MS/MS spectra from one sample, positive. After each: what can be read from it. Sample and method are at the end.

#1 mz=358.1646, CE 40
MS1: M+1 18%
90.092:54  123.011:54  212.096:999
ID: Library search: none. No confident formula. Low-mass fragments fit 90.092 C4H12NO+. Retention 551 s.

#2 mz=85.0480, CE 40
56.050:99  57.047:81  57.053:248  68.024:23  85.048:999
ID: Composition C4H6NO+; not identified further. What was isolated is the M+1 isotope of that ion. Retention 553 s.

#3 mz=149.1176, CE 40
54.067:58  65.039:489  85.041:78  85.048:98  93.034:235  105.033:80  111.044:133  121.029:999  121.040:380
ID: Best ion formula, uncertain: C7H17O3+. The spectrum may be mixed. Retention 556 s.

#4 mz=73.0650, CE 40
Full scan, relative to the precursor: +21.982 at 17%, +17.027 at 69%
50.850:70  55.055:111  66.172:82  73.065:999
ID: Composition C4H9O+; not identified further. This ion alone may not settle the call. Retention 556 s.

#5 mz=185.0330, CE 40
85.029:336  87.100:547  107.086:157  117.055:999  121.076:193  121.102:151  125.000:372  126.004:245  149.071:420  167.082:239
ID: Composition C5H10KN2O3+; not identified further. This ion alone may not settle the call. Retention 553 s.

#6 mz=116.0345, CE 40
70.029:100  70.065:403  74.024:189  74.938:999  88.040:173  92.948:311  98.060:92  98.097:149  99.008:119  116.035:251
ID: Best ion formula, uncertain: C4H6NO3+. Much of the strong signal is not assigned to this ion. The spectrum may be mixed. Retention 557 s.

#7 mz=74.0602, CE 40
52.945:11  56.050:86(C3H6N+ (loss of H2O))  57.034:49(C3H5O+ (loss of NH3))  57.070:13  70.086:15  74.060:999(C3H8NO+ precursor)
ID: Ion C3H8NO+, likely [M+H]+ of C3H7NO; structure open. The spectrum may be mixed. Retention 555 s.
Possible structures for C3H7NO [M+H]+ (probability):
- Aminoacetone, CC(=O)CN, p=0.35
- not listed, p=0.65

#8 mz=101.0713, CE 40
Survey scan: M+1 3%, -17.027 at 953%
52.205:43  52.984:42  56.050:240(C3H6N+ (loss of CH3NO))  67.570:42  78.265:40  84.045:999(C4H6NO+ (loss of NH3))
ID: Composition C4H9N2O+; not identified further. Retention 548 s.

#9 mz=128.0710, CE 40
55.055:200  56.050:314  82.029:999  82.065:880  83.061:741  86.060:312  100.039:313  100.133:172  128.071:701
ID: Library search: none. No confident formula. Losses from the precursor: C2H4 to 100.039, C2H2O to 86.060, CH2O2 to 82.065, C2H6O to 82.029. Low-mass fragments fit 100.039 C4H6NO2+, 86.060 C4H8NO+, 83.061 C4H7N2+, 82.065 C5H8N+, 82.029 C4H4NO+, 56.050 C3H6N+, 55.055 C4H7+. Retention 550 s.

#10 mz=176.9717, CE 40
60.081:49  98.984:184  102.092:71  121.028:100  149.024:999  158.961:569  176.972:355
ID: Best ion formula, uncertain: CH7O6P2+. This ion alone may not settle the call. The spectrum may be mixed. Retention 554 s.

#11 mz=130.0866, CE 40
84.045:999(C4H6NO+ (loss of C2H6O))  85.028:86(C4H5O2+ (loss of C2H7N))
ID: Ion C6H12NO2+, likely [M+H]+ of C6H11NO2; structure open. Likely class: Carboxylic acids and derivatives. The spectrum may be mixed. Retention 557 s.
Possible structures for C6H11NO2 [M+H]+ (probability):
- Pipecolic acid, O=C(O)C1CCCCN1, p=0.38
- not listed, p=0.62

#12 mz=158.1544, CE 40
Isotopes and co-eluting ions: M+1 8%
57.070:28(C4H9+ (loss of C5H11NO))  58.065:287(C3H8N+ (loss of C6H12O))  81.070:19(C6H9+ (loss of C3H11NO))  85.065:44(C5H9O+ (loss of C4H11N))  102.092:60(C5H12NO+ (loss of C4H8))  123.117:57(C9H15+ (loss of H2O + NH3))  158.154:999(C9H20NO+ precursor)
ID: [M+H]+ of C9H19NO, probably 2,2,6,6-Tetramethyl-4-piperidinol, CC1(C)CC(O)CC(C)(C)N1. Retention 553 s.
Possible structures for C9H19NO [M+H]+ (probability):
- 2,2,6,6-Tetramethyl-4-piperidinol, CC1(C)CC(O)CC(C)(C)N1, p=0.77
- not listed, p=0.23

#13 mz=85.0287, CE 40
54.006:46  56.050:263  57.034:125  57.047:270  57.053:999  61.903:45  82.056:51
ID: Ion C4H5O2+, likely [M+H]+ of C4H4O2; structure open. The spectrum may be mixed. Retention 553 s.

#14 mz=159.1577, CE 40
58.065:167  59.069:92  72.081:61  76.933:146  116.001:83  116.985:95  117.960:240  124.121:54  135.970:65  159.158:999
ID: Composition C9H20NO+; not identified further. What was isolated is the M+1 isotope of that ion. Retention 548 s.

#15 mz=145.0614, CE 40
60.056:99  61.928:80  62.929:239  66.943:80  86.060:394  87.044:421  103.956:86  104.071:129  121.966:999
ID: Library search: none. No confident formula. Low-mass fragments fit 87.044 C4H7O2+, 86.060 C4H8NO+. The spectrum may be mixed. Retention 550 s.

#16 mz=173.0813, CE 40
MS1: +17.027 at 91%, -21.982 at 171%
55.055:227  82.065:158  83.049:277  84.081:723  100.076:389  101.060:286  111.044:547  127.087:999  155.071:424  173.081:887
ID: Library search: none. No confident formula. Losses from the precursor: H2O to 155.071. Low-mass fragments fit 155.071 C8H11O3+, 127.087 C6H11N2O+, 111.044 C6H7O2+, 101.060 C5H9O2+, 100.076 C5H10NO+, 83.049 C5H7O+, 82.065 C5H8N+, 55.055 C4H7+. Retention 552 s.

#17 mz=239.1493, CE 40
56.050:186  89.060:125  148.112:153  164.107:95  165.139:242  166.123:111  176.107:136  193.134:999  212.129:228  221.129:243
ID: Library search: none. No confident formula. Low-mass fragments fit 166.123 C10H16NO+, 165.139 C10H17N2+, 164.107 C10H14NO+, 89.060 C4H9O2+, 56.050 C3H6N+. The spectrum may be mixed. Retention 557 s.

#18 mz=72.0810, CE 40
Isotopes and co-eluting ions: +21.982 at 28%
55.019:7  55.055:73(C4H7+ (loss of NH3))  57.058:21  70.065:12  72.081:999(C4H10N+ precursor)
ID: Composition C4H10N+; not identified further. Retention 556 s.

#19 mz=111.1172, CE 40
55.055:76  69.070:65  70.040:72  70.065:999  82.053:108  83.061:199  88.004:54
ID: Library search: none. No confident formula. Low-mass fragments fit 69.070 C5H9+, 55.055 C4H7+. The spectrum may be mixed. Retention 552 s.

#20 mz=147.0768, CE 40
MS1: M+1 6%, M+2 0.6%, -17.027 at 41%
56.010:117  84.045:999(C4H6NO+ (loss of CH5NO2))  85.937:112  94.054:106  102.055:128(C4H8NO2+ (loss of CH3NO))  112.004:113  130.050:584(C5H8NO3+ (loss of NH3))
ID: [M+H]+ of C5H10N2O3, probably Glutamine, NC(=O)CCC(N)C(=O)O. Likely class: Carboxylic acids and derivatives. Retention 549 s.
Possible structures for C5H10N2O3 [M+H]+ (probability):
- Glutamine, NC(=O)CCC(N)C(=O)O, p=0.90
- not listed, p=0.10

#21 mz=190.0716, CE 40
84.045:282(C4H6NO+ (loss of C3H6O4))  84.081:793(C5H10N+ (loss of C2H2O5))  98.060:455(C5H8NO+ (loss of C2H4O4))  100.076:191(C5H10NO+ (loss of C2H2O4))  116.071:639(C5H10NO2+ (loss of C2H2O3))  127.087:999  128.071:102(C6H10NO2+ (loss of CH2O3))  130.050:378(C5H8NO3+ (loss of C2H4O2))  149.024:270  173.093:830
ID: Ion C7H12NO5+, likely [M+H]+ of C7H11NO5; structure open. The spectrum may be mixed. Retention 551 s.

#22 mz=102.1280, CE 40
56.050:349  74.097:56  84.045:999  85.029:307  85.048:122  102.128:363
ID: Composition C6H16N+; not identified further. Much of the strong signal is not assigned to this ion. The spectrum may be mixed. Retention 548 s.

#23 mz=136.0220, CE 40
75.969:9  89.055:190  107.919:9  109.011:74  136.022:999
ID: Best ion formula, uncertain: C7H6NS+. The spectrum may be mixed. Retention 552 s.

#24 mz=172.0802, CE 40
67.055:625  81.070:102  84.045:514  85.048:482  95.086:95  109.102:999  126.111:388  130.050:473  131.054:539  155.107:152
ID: Composition C7H11N2O3+; not identified further. What was isolated is the M+1 isotope of that ion. The spectrum may be mixed. Retention 549 s.

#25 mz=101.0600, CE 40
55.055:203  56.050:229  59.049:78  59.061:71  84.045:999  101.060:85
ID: Ion C5H9O2+, likely [M+H]+ of C5H8O2; structure open. Much of the strong signal is not assigned to this ion. The spectrum may be mixed. Retention 558 s.

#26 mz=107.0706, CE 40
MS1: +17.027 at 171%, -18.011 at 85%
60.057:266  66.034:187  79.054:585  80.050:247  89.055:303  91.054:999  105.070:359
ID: Ion C4H11O3+, likely [M+H]+ of C4H10O3; structure open. Much of the strong signal is not assigned to this ion. Retention 548 s.

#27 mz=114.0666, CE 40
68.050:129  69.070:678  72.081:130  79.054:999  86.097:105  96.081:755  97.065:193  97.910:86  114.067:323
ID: Best ion formula, uncertain: C4H8N3O+. The spectrum may be mixed. Retention 556 s.

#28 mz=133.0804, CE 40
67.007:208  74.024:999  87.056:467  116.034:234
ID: Tentatively Creatine, CN(CC(=O)O)C(=N)N (C4H9N3O2, [M+H]+). Likely class: Carboxylic acids and derivatives. What was isolated is the M+1 isotope of that ion. The spectrum may be mixed. Retention 557 s.

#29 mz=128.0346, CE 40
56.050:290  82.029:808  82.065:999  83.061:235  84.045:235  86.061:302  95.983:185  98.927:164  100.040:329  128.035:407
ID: Composition C5H6NO3+; not identified further. The spectrum may be mixed. Retention 550 s.

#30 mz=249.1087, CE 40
56.050:145(C3H6N+ (loss of C6H11NO6))  74.060:572(C3H8NO+ (loss of C6H9NO5))  84.045:815(C4H6NO+ (loss of C5H11NO5))  102.055:420(C4H8NO2+ from *CCC(N)C(=O)O)  120.066:999(C4H10NO3+ from *NC(C(=O)O)C(C)O)  130.051:196(C5H8NO3+ from *C(=O)CCC(N)C(=O)O)  161.097:502  186.076:144(C8H12NO4+ (loss of CH5NO2))  231.098:225(C9H15N2O5+ (loss of H2O))  249.109:322(C9H17N2O6+ precursor)
ID: [M+H]+ of C9H16N2O6, probably gamma-glutamylthreonine, CC(O)C(NC(=O)CCC(N)C(=O)O)C(=O)O. Likely class: Carboxylic acids and derivatives. Retention 550 s.
Possible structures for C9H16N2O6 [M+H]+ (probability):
- gamma-glutamylthreonine, CC(O)C(NC(=O)CCC(N)C(=O)O)C(=O)O, p=0.76
- not listed, p=0.24

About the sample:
Acquired on: Thermo Q Exactive HF-X Orbitrap
Sample: run type: pooled QC; method: positive ion data-dependent MS/MS; material: Blood (serum); chromatography: HILIC; SeQuant ZIC- pHILIC (150 x 2.1mm,5um)
Dataset: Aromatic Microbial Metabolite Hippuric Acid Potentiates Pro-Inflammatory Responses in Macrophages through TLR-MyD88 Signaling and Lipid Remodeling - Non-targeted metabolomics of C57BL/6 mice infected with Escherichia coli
